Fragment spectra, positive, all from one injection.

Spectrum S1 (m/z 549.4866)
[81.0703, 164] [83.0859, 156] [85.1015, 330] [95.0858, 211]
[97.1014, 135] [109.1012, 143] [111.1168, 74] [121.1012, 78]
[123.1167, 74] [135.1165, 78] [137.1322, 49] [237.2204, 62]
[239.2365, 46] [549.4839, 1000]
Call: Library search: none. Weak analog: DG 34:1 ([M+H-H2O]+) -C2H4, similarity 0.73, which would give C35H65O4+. Candidate ion formulas, none certain: C35H65O4+ (86% of fragment height). If C35H65O4+: main product ions: 239.2365 C16H31O+, 237.2204 C16H29O+, 137.1322 C10H17+, 135.1165 C10H15+, 123.1167 C9H15+, 121.1012 C9H13+, 111.1168 C8H15+, 109.1012 C8H13+, 97.1014 C7H13+, 95.0858 C7H11+, 85.1015 C6H13+, 83.0859 C6H11+, 81.0703 C6H9+. The spectrum may be mixed. RT 17.9 min. Collision energy 25.

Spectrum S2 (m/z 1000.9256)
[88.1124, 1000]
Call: Best ion formula, uncertain: C64H122NO6+. This scan alone may not settle the call. RT 17.9 min. Collision energy 25.

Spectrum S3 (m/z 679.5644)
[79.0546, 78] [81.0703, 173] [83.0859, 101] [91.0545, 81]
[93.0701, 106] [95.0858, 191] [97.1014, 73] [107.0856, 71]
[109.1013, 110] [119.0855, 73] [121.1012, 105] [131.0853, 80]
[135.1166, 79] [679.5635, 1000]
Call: C45H75O4+; most likely C45H76O5 as [M+H-H2O]+. No structure assigned. RT 17.9 min. Collision energy 25.
Peaks: m/z 679.5635 precursor | m/z 135.1166 C10H15+ | m/z 131.0853 C10H11+ | m/z 121.1012 C9H13+ | m/z 119.0855 C9H11+ | m/z 109.1013 C8H13+ | m/z 107.0856 C8H11+ | m/z 97.1014 C7H13+ | m/z 95.0858 C7H11+ | m/z 93.0701 C7H9+ | m/z 91.0545 C7H7+ | m/z 83.0859 C6H11+ | m/z 81.0703 C6H9+ | m/z 79.0546 C6H7+

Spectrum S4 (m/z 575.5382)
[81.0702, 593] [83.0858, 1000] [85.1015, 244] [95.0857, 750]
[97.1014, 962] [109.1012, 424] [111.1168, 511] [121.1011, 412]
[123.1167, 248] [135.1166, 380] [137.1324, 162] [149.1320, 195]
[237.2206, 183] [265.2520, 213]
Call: Best ion formula, uncertain: C38H71O3+. The spectrum may be mixed. RT 17.8 min. Collision energy 25.
Peaks: m/z 265.2520 C18H33O+ | m/z 237.2206 C16H29O+ | m/z 149.1320 C11H17+ | m/z 137.1324 C10H17+ | m/z 135.1166 C10H15+ | m/z 123.1167 C9H15+ | m/z 121.1011 C9H13+ | m/z 111.1168 C8H15+ | m/z 109.1012 C8H13+ | m/z 97.1014 C7H13+ | m/z 95.0857 C7H11+ | m/z 85.1015 C6H13+ | m/z 83.0858 C6H11+ | m/z 81.0702 C6H9+

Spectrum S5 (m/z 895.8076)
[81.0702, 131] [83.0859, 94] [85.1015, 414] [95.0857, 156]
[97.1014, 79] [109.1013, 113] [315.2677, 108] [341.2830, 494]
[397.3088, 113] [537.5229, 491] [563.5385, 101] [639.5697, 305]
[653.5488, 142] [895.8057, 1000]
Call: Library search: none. Formula: undetermined. Low-mass fragments fit 109.1013 C8H13+, 97.1014 C7H13+, 95.0857 C7H11+, 85.1015 C6H13+, 83.0859 C6H11+, 81.0702 C6H9+. RT 17.9 min. Collision energy 25.

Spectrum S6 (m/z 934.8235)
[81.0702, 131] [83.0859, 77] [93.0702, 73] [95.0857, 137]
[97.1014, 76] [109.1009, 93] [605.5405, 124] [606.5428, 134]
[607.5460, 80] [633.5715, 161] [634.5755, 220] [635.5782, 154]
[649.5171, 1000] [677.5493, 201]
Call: Best ion formula, uncertain: C61H108NO5+. This scan alone may not settle the call. RT 17.8 min. Collision energy 25.

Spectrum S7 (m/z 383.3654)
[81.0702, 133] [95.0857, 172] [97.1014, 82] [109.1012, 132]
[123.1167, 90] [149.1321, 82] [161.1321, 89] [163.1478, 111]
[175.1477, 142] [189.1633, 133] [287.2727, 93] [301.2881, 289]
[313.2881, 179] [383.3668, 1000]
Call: Ion formula C28H47+; adduct and structure open. Class: Steroids and steroid derivatives. RT 17.8 min. Collision energy 25.
Peaks: m/z 383.3668 precursor | m/z 313.2881 C23H37+ (loss of C5H10) | m/z 287.2727 C21H35+ (loss of C7H12) | m/z 189.1633 C14H21+ (loss of C14H26) | m/z 175.1477 C13H19+ | m/z 163.1478 C12H19+ | m/z 161.1321 C12H17+ | m/z 149.1321 C11H17+ | m/z 123.1167 C9H15+ | m/z 109.1012 C8H13+ | m/z 97.1014 C7H13+ | m/z 95.0857 C7H11+ | m/z 81.0702 C6H9+

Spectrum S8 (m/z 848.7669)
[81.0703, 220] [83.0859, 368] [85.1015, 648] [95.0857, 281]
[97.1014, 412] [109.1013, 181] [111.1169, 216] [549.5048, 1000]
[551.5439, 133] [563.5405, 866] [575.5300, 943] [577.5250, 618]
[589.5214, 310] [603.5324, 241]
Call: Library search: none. Formula: undetermined. Low-mass fragments fit 111.1169 C8H15+, 109.1013 C8H13+, 97.1014 C7H13+, 95.0857 C7H11+, 85.1015 C6H13+, 83.0859 C6H11+, 81.0703 C6H9+. The spectrum may be mixed. RT 17.9 min. Collision energy 25.

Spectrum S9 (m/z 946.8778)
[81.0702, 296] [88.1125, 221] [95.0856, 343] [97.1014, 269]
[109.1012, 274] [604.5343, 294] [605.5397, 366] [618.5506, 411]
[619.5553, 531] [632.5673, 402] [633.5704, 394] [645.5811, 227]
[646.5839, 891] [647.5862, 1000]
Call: Best ion formula, uncertain: C60H116NO6+. RT 17.9 min. Collision energy 25.
Peaks: m/z 647.5862 C41H77NO4+• | m/z 645.5811 C42H77O4+ | m/z 633.5704 C40H75NO4+• | m/z 619.5553 C39H73NO4+• | m/z 605.5397 C38H71NO4+• | m/z 109.1012 C8H13+ | m/z 97.1014 C7H13+ | m/z 95.0856 C7H11+ | m/z 81.0702 C6H9+

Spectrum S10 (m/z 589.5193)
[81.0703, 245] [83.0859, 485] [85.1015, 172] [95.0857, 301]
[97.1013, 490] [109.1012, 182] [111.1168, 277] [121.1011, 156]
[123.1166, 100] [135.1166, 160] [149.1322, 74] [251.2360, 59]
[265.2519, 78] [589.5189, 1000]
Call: Best ion formula, uncertain: C38H69O4+. RT 17.9 min. Collision energy 25.
Peaks: m/z 589.5189 precursor | m/z 265.2519 C18H33O+ | m/z 149.1322 C11H17+ | m/z 135.1166 C10H15+ | m/z 123.1166 C9H15+ | m/z 121.1011 C9H13+ | m/z 111.1168 C8H15+ | m/z 109.1012 C8H13+ | m/z 97.1013 C7H13+ | m/z 95.0857 C7H11+ | m/z 85.1015 C6H13+ | m/z 83.0859 C6H11+ | m/z 81.0703 C6H9+

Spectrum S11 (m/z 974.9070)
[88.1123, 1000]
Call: Best ion formula, uncertain: C62H120NO6+. RT 17.8 min. Collision energy 25.

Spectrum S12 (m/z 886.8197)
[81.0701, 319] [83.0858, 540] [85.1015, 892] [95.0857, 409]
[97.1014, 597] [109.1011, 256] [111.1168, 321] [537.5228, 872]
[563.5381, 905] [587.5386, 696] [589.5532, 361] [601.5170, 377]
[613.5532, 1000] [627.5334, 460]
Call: Best ion formula, uncertain: C57H108NO5+. RT 17.8 min. Collision energy 25.
Peaks: m/z 587.5386 C39H71O3+ | m/z 537.5228 C35H69O3+ | m/z 111.1168 C8H15+ | m/z 109.1011 C8H13+ | m/z 97.1014 C7H13+ | m/z 95.0857 C7H11+ | m/z 85.1015 C6H13+ | m/z 83.0858 C6H11+ | m/z 81.0701 C6H9+

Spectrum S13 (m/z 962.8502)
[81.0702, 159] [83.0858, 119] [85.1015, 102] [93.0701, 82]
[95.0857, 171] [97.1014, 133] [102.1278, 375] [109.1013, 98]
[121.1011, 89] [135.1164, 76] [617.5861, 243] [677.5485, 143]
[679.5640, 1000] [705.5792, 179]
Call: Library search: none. Formula: undetermined. Low-mass fragments fit 135.1164 C10H15+, 121.1011 C9H13+, 109.1013 C8H13+, 102.1278 C6H16N+, 97.1014 C7H13+, 95.0857 C7H11+, 93.0701 C7H9+, 85.1015 C6H13+, 83.0858 C6H11+, 81.0702 C6H9+. RT 17.8 min. Collision energy 25.

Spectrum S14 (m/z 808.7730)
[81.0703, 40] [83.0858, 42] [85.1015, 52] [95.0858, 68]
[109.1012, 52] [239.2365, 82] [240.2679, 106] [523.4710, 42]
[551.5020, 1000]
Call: Best ion formula, uncertain: C51H102NO5+. RT 17.9 min. Collision energy 25.
Peaks: m/z 551.5020 C35H67O4+ | m/z 523.4710 C33H63O4+ | m/z 240.2679 C16H34N+ | m/z 239.2365 C16H31O+ | m/z 109.1012 C8H13+ | m/z 95.0858 C7H11+ | m/z 85.1015 C6H13+ | m/z 83.0858 C6H11+ | m/z 81.0703 C6H9+

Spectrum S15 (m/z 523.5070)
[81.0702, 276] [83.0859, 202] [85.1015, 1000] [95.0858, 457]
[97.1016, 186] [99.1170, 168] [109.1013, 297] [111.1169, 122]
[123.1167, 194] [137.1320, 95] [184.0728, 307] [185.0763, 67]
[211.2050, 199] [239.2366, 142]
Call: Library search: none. Formula: undetermined. Low-mass fragments fit 137.1320 C10H17+, 123.1167 C9H15+, 111.1169 C8H15+, 109.1013 C8H13+, 99.1170 C7H15+, 97.1016 C7H13+, 95.0858 C7H11+, 85.1015 C6H13+, 83.0859 C6H11+, 81.0702 C6H9+. RT 17.8 min. Collision energy 25.

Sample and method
Source: Homo sapiens
Mass spectrometer: ABI Sciex 6600 TripleTOF
This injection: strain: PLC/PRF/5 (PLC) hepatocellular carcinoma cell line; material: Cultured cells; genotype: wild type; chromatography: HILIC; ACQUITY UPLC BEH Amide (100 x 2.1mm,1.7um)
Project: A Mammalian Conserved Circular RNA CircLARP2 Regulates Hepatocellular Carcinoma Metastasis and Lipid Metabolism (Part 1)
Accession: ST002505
